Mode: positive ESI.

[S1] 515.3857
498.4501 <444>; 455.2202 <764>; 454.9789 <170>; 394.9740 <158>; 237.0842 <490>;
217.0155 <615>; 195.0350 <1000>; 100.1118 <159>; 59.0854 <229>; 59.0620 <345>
Small ions: 100.1118 C6H14N+, 59.0854 C4H11+. It comes off at 546 s.

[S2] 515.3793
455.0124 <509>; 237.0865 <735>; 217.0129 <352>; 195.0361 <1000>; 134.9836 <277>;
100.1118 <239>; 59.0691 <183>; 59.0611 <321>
Small ions: 100.1118 C6H14N+, 59.0611 C2H7N2+. It comes off at 577 s.

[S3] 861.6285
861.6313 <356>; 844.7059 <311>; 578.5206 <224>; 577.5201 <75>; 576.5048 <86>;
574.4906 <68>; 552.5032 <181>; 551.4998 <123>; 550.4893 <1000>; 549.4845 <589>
Tentative composition C53H90KO6+. It comes off at 585 s.
Assigned peaks: 550.4893 C37H67K+•; 551.4998 C37H68K+; 577.5201 C37H69O4+; 578.5206 C39H71K+•; 861.6313 C53H90KO6+ precursor

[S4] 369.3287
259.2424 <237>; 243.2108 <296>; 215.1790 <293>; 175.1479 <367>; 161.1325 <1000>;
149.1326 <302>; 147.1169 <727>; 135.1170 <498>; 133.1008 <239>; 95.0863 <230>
Small ions: 161.1325 C12H17+, 149.1326 C11H17+, 147.1169 C11H15+, 135.1170 C10H15+, 133.1008 C10H13+, 95.0863 C7H11+. It comes off at 661 s.

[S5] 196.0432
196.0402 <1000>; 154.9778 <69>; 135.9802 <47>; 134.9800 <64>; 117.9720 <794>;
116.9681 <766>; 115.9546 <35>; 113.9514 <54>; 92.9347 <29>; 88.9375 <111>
Likely inorganic or metal-containing ion. It comes off at 668 s.

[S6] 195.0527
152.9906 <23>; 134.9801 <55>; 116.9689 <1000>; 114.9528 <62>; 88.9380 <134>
Likely inorganic or metal-containing ion. It comes off at 678 s.

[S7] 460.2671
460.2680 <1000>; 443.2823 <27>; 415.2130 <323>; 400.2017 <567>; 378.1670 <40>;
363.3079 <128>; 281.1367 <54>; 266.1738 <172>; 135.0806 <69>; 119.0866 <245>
Precursor loses C2H7N to 415.2130. Small ions: 119.0866 C9H11+. It comes off at 772 s.

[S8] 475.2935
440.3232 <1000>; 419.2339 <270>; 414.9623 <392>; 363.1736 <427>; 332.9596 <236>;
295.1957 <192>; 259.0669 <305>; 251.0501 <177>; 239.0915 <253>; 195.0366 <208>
Tentative composition C28H44O4P+. It comes off at 810 s.

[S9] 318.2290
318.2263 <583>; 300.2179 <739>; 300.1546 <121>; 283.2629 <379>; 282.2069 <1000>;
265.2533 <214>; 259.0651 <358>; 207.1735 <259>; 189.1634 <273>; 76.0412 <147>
Tentative composition C16H32NO5+. It comes off at 835 s.
Assigned peaks: 189.1634 C14H21+; 207.1735 C14H23O+; 282.2069 C16H28NO3+ loss of 2 H2O; 300.2179 C16H30NO4+ loss of H2O; 318.2263 C16H32NO5+ precursor

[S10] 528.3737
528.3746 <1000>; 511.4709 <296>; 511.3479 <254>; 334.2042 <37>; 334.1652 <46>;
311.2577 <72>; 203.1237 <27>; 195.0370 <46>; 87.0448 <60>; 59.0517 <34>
Precursor loses NH3 to 511.3479. Small ions: 87.0448 C4H7O2+. It comes off at 851 s.

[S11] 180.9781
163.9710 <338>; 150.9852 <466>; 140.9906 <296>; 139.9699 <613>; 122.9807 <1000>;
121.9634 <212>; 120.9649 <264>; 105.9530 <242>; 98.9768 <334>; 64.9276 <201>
Likely inorganic or metal-containing ion. It comes off at 885 s.

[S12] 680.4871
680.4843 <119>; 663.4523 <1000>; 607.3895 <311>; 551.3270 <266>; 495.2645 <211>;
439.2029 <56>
Candidate ion formulas, none certain: C42H66NO6+ (91% of fragment height). It comes off at 930 s.

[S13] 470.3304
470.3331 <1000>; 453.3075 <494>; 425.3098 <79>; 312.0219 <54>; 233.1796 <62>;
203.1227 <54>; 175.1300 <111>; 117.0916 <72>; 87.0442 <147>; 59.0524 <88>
Precursor loses NH3 to 453.3075, CH3NO to 425.3098. Small ions: 117.0916 C6H13O2+, 87.0442 C4H7O2+. It comes off at 1080 s.

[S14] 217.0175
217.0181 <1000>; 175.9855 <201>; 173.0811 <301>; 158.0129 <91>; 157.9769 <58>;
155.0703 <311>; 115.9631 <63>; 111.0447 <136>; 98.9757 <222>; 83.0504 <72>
Small ions: 111.0447 C6H7O2+, 83.0504 C5H7O+. It comes off at 1182 s.

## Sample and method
Organism or sample type: Homo sapiens
Run details: method: positive mode; clinical group: stopped therapy within 6 months due to arthralgia; time: baseline; treatment: before aromatase inhibitor therapy; material: serum
Data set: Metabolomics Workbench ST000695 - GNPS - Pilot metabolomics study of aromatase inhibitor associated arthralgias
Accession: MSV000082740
